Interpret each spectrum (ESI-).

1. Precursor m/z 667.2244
59.0138/9% (C2H3O2-)
61.9883/4%
71.0138/13% (C3H3O2-)
73.0295/5% (C3H5O2-)
83.0138/7% (C4H3O2-)
101.0244/5% (C4H5O3-)
115.0036/9% (C4H3O4-)
116.9286/4%
119.0502/100% (C8H7O-)
139.1129/6% (C9H15O-)
163.0400/52% (C9H7O3-)
183.1025/8% (C10H15O3-)
225.1130/9% (C12H17O4-)
243.1234/7%
387.1649/8%
551.2130/77%
552.2160/10%
Annotation?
C31H39O16-; most likely C31H40O16 as [M-H]-. No structure assigned. Energy setting: 27.5.

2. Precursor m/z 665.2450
71.0138/16% (C3H3O2-)
115.0037/17% (C4H3O4-)
119.0502/45% (C8H7O-)
133.0143/45% (C4H5O5-)
163.0400/100% (C9H7O3-)
279.0511/8% (C13H11O7-)
What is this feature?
C32H41O15-; most likely C32H42O15 as [M-H]-. No structure assigned. Energy setting: 27.5.

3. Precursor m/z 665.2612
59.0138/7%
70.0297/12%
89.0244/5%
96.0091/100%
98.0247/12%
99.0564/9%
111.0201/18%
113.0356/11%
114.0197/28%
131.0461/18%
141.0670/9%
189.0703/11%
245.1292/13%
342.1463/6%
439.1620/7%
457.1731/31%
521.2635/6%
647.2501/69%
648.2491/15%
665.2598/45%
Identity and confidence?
Small ions: 141.0670 C6H9N2O2-, 114.0197 C4H4NO3-, 113.0356 C4H5N2O2-, 111.0201 C4H3N2O2-, 99.0564 C4H7N2O-, 98.0247 C4H4NO2-, 96.0091 C4H2NO2-, 70.0297 C3H4NO-, 59.0138 C2H3O2-. No confident formula. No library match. Energy setting: 27.5.

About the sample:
Organism listed for the study: Sedum alfredii
Acquired on: Q Exactive
Study: Reference metabolome of Sedum alfredii, several tissues, redundant spectra removed
